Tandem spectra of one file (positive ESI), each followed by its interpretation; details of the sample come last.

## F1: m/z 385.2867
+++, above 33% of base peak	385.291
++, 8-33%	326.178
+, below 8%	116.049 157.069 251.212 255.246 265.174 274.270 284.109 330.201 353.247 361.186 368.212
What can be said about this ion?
Ion formula C20H42NaO5+; adduct and structure open. This ion alone may not settle the call. RT = 2.7 min

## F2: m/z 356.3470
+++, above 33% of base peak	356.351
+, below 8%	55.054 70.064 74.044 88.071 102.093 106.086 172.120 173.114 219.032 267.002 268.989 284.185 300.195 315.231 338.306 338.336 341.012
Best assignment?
Best ion formula, uncertain: C22H46NO2+. A better scan would help confirm this. RT = 2.7 min

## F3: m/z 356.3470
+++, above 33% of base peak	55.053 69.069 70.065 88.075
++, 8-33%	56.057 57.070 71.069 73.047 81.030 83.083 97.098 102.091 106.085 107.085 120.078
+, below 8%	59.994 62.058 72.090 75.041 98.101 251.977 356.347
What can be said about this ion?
[M+H]+ of C22H45NO2; a weak lead is n-oleyldiethanolamine, CCCCCCCCC=CCCCCCCCCN(CCO)CCO or something close to it. RT = 2.7 min.
Assigned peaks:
107.085 C8H11+
106.085 C4H12NO2+
102.091 C5H12NO+
88.075 C4H10NO+
70.065 C4H8N+
69.069 C5H9+
57.070 C4H9+
55.053 C4H7+
Candidates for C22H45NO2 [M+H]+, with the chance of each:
n-oleyldiethanolamine, CCCCCCCCC=CCCCCCCCCN(CCO)CCO, p=0.68
none of these, p=0.32

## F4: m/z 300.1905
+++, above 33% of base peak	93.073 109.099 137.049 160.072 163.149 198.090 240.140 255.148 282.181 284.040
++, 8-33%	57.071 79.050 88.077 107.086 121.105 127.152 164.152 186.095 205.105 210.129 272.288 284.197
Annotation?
Neutral losses: H2O to 282.181. Fragments with one fitting formula: 107.086 C8H11+, 57.071 C4H9+. RT = 2.7 min

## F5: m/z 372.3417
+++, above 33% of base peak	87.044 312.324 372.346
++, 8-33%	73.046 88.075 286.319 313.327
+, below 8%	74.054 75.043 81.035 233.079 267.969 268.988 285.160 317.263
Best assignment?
Best ion formula, uncertain: C22H46NO3+. A better scan would help confirm this. RT = 2.7 min.
Assigned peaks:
372.346 precursor
312.324 C20H42NO+ (loss of C2H4O2)
88.075 C4H10NO+
87.044 C4H7O2+
75.043 C3H7O2+
Candidates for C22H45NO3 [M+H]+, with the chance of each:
CCCCCCCCCCCCCCCCN(CCO)CCOC(C)=O (in silico), p=0.10
none of these, p=0.90

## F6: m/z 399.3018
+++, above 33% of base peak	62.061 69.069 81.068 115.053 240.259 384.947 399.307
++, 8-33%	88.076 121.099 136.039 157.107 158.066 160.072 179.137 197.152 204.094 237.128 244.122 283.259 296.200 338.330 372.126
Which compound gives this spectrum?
Fragments with one fitting formula: 88.076 C4H10NO+, 69.069 C5H9+, 62.061 C2H8NO+. RT = 2.7 min

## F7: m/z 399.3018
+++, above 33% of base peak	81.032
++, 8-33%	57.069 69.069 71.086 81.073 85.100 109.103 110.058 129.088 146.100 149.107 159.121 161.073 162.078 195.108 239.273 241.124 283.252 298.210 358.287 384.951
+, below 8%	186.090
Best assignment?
Fragments with one fitting formula: 85.100 C6H13+, 71.086 C5H11+, 69.069 C5H9+, 57.069 C4H9+. RT = 2.7 min

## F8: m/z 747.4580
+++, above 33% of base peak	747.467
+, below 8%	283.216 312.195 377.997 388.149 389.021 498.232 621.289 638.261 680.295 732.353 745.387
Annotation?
Best ion formula, uncertain: C40H68NaO11+. A better scan would help confirm this. RT = 2.8 min

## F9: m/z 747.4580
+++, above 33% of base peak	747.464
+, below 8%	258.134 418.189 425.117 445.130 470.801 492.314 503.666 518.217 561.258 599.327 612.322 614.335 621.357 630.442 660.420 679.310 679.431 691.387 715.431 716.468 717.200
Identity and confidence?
Best ion formula, uncertain: C40H68NaO11+. A better scan would help confirm this. RT = 2.8 min

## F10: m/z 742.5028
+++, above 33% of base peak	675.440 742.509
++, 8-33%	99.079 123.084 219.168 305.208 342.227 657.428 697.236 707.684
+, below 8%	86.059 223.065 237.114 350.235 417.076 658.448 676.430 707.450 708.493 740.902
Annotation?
Best ion formula, uncertain: C40H72NO11+. A better scan would help confirm this. RT = 2.8 min.
Assigned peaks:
742.509 precursor
675.440 C39H63O9+ (loss of CH9NO2)
658.448 C35H64NO10+ (loss of C5H8O)
657.428 C39H61O8+ (loss of CH11NO3)
350.235 C20H32NO4+
342.227 C18H32NO5+
305.208 C19H29O3+
99.079 C6H11O+

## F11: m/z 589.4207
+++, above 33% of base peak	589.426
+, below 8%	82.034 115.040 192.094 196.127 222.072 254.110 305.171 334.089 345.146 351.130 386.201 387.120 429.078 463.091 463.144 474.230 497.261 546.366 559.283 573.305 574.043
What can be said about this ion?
Best ion formula, uncertain: C30H62NaO9+. This ion alone may not settle the call. RT = 2.8 min

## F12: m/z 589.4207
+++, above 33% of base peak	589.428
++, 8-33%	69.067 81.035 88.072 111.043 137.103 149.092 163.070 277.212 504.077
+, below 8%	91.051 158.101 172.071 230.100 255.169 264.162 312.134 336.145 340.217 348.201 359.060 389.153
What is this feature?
Best ion formula, uncertain: C30H62NaO9+. This ion alone may not settle the call. RT = 2.8 min

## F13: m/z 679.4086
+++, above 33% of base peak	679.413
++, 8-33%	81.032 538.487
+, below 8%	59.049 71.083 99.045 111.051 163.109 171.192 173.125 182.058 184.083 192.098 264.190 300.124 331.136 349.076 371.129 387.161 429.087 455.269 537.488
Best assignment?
Best ion formula, uncertain: C39H60NaO8+. This ion alone may not settle the call. RT = 2.8 min

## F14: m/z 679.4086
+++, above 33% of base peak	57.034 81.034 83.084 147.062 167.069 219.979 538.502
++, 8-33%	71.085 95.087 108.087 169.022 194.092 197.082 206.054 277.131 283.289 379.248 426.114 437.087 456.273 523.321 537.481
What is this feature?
Tentatively CC(C)(C)c1cc(CCC(=O)OCC(CO)(CO)COC(=O)CCc2cc(C(C)(C)C)c(O)c(C(C)(C)C)c2)cc(C(C)(C)C)c1O (C39H60O8, [M+Na]+). This ion alone may not settle the call. RT = 2.8 min.
Assigned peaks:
197.082 C10H13O4+
83.084 C6H11+
81.034 C5H5O+
71.085 C5H11+
57.034 C3H5O+

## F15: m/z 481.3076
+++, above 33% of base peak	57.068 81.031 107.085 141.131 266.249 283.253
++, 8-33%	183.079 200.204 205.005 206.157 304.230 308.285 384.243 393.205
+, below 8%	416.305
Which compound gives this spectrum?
Ion formula C25H46NaO7+; adduct and structure open. A better scan would help confirm this. Some main peaks are unassigned, so the spectrum may be mixed. RT = 2.9 min

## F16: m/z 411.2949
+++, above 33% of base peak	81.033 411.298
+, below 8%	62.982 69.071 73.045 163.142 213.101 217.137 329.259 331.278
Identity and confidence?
Candidate ion formulas, none certain: C21H39N4O4+ 0.15. RT = 2.9 min

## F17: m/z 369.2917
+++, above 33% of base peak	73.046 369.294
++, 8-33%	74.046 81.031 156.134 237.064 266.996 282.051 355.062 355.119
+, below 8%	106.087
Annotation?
Likely siloxane background ion. A better scan would help confirm this. RT = 2.9 min

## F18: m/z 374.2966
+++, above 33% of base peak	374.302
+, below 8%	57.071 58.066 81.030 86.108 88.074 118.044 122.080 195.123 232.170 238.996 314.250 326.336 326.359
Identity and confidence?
Fragments with one fitting formula: 122.080 C4H12NO3+, 88.074 C4H10NO+, 58.066 C3H8N+, 57.071 C4H9+. RT = 3.0 min

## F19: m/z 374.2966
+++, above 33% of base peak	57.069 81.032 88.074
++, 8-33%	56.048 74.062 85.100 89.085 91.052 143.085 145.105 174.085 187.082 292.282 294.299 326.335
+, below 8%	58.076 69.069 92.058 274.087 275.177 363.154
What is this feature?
Fragments with one fitting formula: 174.085 C6H12N3O3+, 88.074 C4H10NO+, 85.100 C6H13+, 69.069 C5H9+, 57.069 C4H9+, 56.048 C3H6N+. RT = 3.0 min

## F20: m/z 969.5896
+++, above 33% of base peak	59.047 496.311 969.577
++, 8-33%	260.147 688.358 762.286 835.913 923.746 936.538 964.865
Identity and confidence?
Best ion formula, uncertain: C56H88N2NaO6P2+. This ion alone may not settle the call. RT = 3.0 min

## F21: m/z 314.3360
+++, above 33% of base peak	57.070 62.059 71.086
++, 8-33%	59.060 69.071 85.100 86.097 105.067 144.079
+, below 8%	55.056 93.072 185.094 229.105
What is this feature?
Fragments with one fitting formula: 86.097 C5H12N+, 85.100 C6H13+, 71.086 C5H11+, 69.071 C5H9+, 62.059 C2H8NO+, 59.060 C2H7N2+, 57.070 C4H9+. RT = 3.0 min

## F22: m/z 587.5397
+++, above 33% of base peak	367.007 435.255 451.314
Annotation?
Ion formula C36H72N2NaO2+; adduct and structure open. This ion alone may not settle the call. RT = 3.0 min

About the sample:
Organism or sample type: Antarctic bacteria
Acquired on: Agilent QTOF
Run details: treatment: sodium nitroprusside (SNP)
Title: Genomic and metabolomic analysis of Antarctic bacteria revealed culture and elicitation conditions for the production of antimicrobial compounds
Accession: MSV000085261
